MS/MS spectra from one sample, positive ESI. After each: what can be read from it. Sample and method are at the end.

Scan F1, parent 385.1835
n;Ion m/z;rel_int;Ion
1;121.062;32.64;C6H10NaO+
2;123.042;72.36;
3;125.022;18.09;
4;137.057;26.81;
5;163.074;17.94;C8H12NaO2+
6;165.050;23.63;
7;179.068;14.33;C8H12NaO3+
8;179.106;14.04;C11H15O2+
9;181.085;42.02;C10H13O3+
10;183.062;62.35;C7H12NaO4+
11;193.082;16.47;C9H14NaO3+
12;197.078;31.69;C8H14NaO4+
13;223.096;19.87;
14;225.075;19.64;C9H14NaO5+
15;237.109;16.92;C11H18NaO4+
16;253.106;20.61;C11H18NaO5+
17;255.121;100.00;
18;256.126;14.77;
Assignment: Best ion formula, uncertain: C17H30NaO8+. Estimated probability 0.60. Retention 6.9 min.

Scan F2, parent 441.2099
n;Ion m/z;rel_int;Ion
1;121.063;37.28;C6H10NaO+
2;123.042;100.00;
3;137.058;64.99;
4;177.088;32.30;C9H14NaO2+
5;181.083;43.31;C8H14NaO3+
6;183.064;40.60;C9H11O4+
7;193.080;44.14;
8;195.098;38.31;C9H16NaO3+
9;197.079;42.26;
10;209.079;62.94;
11;211.093;29.27;C9H16NaO4+
12;223.094;29.49;
13;237.110;49.32;
14;237.148;32.30;C14H21O3+
15;251.127;47.24;
16;255.122;38.21;C13H19O5+
17;267.123;29.17;C14H19O5+
18;311.149;34.47;C16H23O6+
Assignment: Ion C20H34NaO9+, likely [M+Na]+ of C20H34O9; structure open. A better scan would help confirm this. Estimated probability 0.81. Retention 6.9 min.

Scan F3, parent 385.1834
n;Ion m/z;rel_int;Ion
1;121.062;37.18;C6H10NaO+
2;123.042;77.25;
3;123.080;15.60;C8H11O+
4;137.059;25.59;
5;138.064;22.33;
6;163.074;15.75;C10H11O2+
7;179.066;20.59;C8H12NaO3+
8;179.106;16.50;C11H15O2+
9;181.085;34.55;C10H13O3+
10;183.063;51.66;C7H12NaO4+
11;193.083;13.17;C9H14NaO3+
12;195.098;19.07;C9H16NaO3+
13;209.081;17.20;
14;223.093;28.22;C10H16NaO4+
15;237.109;20.67;C11H18NaO4+
16;251.089;14.77;C11H16NaO5+
17;253.104;15.60;C11H18NaO5+
18;255.121;100.00;
Assignment: Best ion formula, uncertain: C17H30NaO8+. Estimated probability 0.60. Retention 6.9 min.

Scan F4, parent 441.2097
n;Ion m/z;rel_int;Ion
1;97.064;22.56;C6H9O+
2;123.041;100.00;
3;179.068;24.18;C8H12NaO3+
4;179.103;27.64;C9H16NaO2+
5;181.082;47.61;C8H14NaO3+
6;183.066;26.10;C9H11O4+
7;193.083;37.33;C9H14NaO3+
8;195.099;27.54;C9H16NaO3+
9;197.079;30.71;
10;209.080;41.06;
11;223.097;24.38;C12H15O4+
12;235.133;26.78;C14H19O3+
13;237.111;39.45;
14;251.092;24.18;
15;251.126;46.53;
16;255.120;48.46;
17;267.118;23.03;C12H20NaO5+
18;311.150;29.93;C16H23O6+
Assignment: Ion C20H34NaO9+, likely [M+Na]+ of C20H34O9; structure open. A better scan would help confirm this. Estimated probability 0.80. Retention 6.9 min.

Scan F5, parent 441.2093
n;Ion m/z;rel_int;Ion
1;123.041;100.00;
2;137.056;44.78;
3;177.090;24.01;C11H13O2+
4;181.083;30.96;C8H14NaO3+
5;193.084;31.54;C9H14NaO3+
6;195.099;32.37;C9H16NaO3+
7;197.079;33.54;C8H14NaO4+
8;209.076;39.09;
9;223.097;28.61;C12H15O4+
10;235.129;20.67;C12H20NaO3+
11;237.112;66.85;C13H17O4+
12;251.126;24.77;
13;255.120;35.57;
14;267.122;27.54;
15;283.117;20.08;C14H19O6+
16;295.150;23.01;C14H24NaO5+
17;311.145;20.67;C14H24NaO6+
18;439.232;25.44;
Assignment: Ion C20H34NaO9+, likely [M+Na]+ of C20H34O9; structure open. A better scan would help confirm this. Estimated probability 0.80. Retention 7.0 min.

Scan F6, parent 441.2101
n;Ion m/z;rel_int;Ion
1;121.064;25.88;C8H9O+
2;123.042;100.00;
3;137.057;53.56;
4;165.051;25.07;C7H10NaO3+
5;177.088;30.91;C9H14NaO2+
6;179.068;27.69;C8H12NaO3+
7;181.084;50.15;
8;193.082;51.86;C9H14NaO3+
9;197.079;45.02;
10;209.078;51.56;
11;223.093;26.39;C10H16NaO4+
12;237.110;57.62;C11H18NaO4+
13;237.146;26.17;
14;251.089;25.27;C11H16NaO5+
15;251.126;25.49;
16;253.142;25.37;
17;255.120;50.05;C11H20NaO5+
18;295.153;29.30;
Assignment: Ion C20H34NaO9+, likely [M+Na]+ of C20H34O9; structure open. A better scan would help confirm this. Estimated probability 0.76. Retention 7.1 min.

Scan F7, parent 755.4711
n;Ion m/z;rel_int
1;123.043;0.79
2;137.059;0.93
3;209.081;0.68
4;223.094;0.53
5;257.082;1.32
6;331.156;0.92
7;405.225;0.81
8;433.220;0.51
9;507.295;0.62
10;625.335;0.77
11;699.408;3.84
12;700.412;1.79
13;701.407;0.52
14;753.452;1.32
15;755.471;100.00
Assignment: Neutral losses: C4H8 to 699.408. Ranked ion formulas (unconfirmed): C42H68NaO10+ 0.18. Retention 7.1 min.

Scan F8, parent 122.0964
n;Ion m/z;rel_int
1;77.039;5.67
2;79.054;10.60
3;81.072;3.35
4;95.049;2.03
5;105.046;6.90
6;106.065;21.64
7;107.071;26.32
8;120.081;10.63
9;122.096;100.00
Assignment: Ion C8H12N+, likely [M+H]+ of C8H11N; structure open. Retention 7.2 min.

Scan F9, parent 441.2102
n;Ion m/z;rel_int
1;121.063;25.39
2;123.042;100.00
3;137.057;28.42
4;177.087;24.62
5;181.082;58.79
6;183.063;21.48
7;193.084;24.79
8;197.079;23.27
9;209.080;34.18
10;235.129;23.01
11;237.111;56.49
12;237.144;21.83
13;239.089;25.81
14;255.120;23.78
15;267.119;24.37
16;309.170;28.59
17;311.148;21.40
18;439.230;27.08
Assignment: Best ion formula, uncertain: C22H33O9+. Much of the strong signal is not assigned to this ion. Retention 7.2 min.

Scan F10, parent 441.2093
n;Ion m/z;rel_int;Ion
1;121.062;28.69;C6H10NaO+
2;123.041;100.00;
3;137.057;44.41;
4;163.073;20.94;C8H12NaO2+
5;179.069;36.82;
6;179.104;20.70;C9H16NaO2+
7;181.082;47.29;C8H14NaO3+
8;183.064;17.91;C9H11O4+
9;193.083;27.05;C9H14NaO3+
10;195.099;32.86;C9H16NaO3+
11;209.077;54.98;
12;223.092;18.76;C10H16NaO4+
13;235.130;28.52;C12H20NaO3+
14;237.109;60.40;C11H18NaO4+
15;255.123;51.56;C13H19O5+
16;267.120;19.23;
17;311.143;25.27;C14H24NaO6+
18;439.227;21.86;
Assignment: Ion C20H34NaO9+, likely [M+Na]+ of C20H34O9; structure open. A better scan would help confirm this. Estimated probability 0.80. Retention 7.2 min.

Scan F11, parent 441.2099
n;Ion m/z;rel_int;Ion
1;121.062;49.58;C6H10NaO+
2;123.041;100.00;
3;124.046;37.11;
4;137.057;42.75;
5;181.083;80.22;C8H14NaO3+
6;183.064;49.83;C9H11O4+
7;193.083;54.64;C9H14NaO3+
8;195.100;39.70;
9;197.079;36.52;
10;209.079;61.04;
11;223.097;36.62;C12H15O4+
12;235.132;32.86;
13;237.109;76.22;C11H18NaO4+
14;251.123;47.83;
15;255.123;76.32;C13H19O5+
16;267.121;47.58;
17;311.146;44.17;C14H24NaO6+
18;439.234;35.91;
Assignment: Ion C20H34NaO9+, likely [M+Na]+ of C20H34O9; structure open. A better scan would help confirm this. Estimated probability 0.81. Retention 7.2 min.

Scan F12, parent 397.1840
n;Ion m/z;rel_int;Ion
1;121.063;65.58;C6H10NaO+
2;123.040;62.26;
3;137.057;60.45;
4;165.053;36.25;C7H10NaO3+
5;177.088;24.50;C9H14NaO2+
6;179.070;26.15;C10H11O3+
7;181.083;44.36;C8H14NaO3+
8;191.066;24.34;C9H12NaO3+
9;195.101;35.11;C11H15O3+
10;197.077;25.00;C8H14NaO4+
11;207.100;65.23;
12;209.078;100.00;
13;223.092;62.26;C10H16NaO4+
14;237.110;58.94;
15;239.090;23.34;
16;251.087;31.45;C11H16NaO5+
17;267.122;48.02;
18;397.184;38.09;C18H30NaO8+ (precursor)
Assignment: Ion C18H30NaO8+, likely [M+Na]+ of C18H30O8; structure open. A better scan would help confirm this. Estimated probability 0.84. Retention 7.3 min.

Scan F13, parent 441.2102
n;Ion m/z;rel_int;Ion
1;123.042;100.00;
2;137.056;45.90;
3;177.088;32.93;C9H14NaO2+
4;179.072;29.88;
5;181.084;61.18;C8H14NaO3+
6;183.063;33.69;C7H12NaO4+
7;193.082;30.42;C9H14NaO3+
8;195.096;31.96;
9;209.078;55.96;
10;221.118;29.98;C13H17O3+
11;237.111;75.68;
12;251.127;45.90;
13;253.140;37.52;C12H22NaO4+
14;255.120;39.26;
15;267.121;50.93;
16;311.148;32.50;
17;313.161;32.50;
18;439.232;47.00;
Assignment: Ion C20H34NaO9+, likely [M+Na]+ of C20H34O9; structure open. A better scan would help confirm this. Estimated probability 0.80. Retention 7.3 min.

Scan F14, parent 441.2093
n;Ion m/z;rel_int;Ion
1;123.042;97.80;
2;137.057;72.51;
3;163.072;31.32;C8H12NaO2+
4;181.084;53.27;
5;183.062;46.75;C7H12NaO4+
6;193.086;55.22;C11H13O3+
7;195.099;50.10;C9H16NaO3+
8;197.077;39.92;C8H14NaO4+
9;209.077;51.86;
10;223.095;38.40;
11;237.112;100.00;C13H17O4+
12;237.144;33.06;C12H22NaO3+
13;251.088;42.33;C11H16NaO5+
14;251.125;59.62;
15;255.117;67.38;
16;267.120;37.48;
17;295.149;46.51;C14H24NaO5+
18;311.144;41.77;C14H24NaO6+
Assignment: Best ion formula, uncertain: C20H34NaO9+. A better scan would help confirm this. Estimated probability 0.77. Retention 7.3 min.

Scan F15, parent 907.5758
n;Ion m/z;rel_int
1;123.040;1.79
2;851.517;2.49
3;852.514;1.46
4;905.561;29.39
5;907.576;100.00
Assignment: Best ion formula, uncertain: C48H84NaO14+. A better scan would help confirm this. Retention 7.4 min.

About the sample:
MS platform: impact HD
Study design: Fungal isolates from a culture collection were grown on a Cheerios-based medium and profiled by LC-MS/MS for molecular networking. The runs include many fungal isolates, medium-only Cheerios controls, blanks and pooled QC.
Method: LC-MS/MS, Bruker impact HD
Run type: blank
Title: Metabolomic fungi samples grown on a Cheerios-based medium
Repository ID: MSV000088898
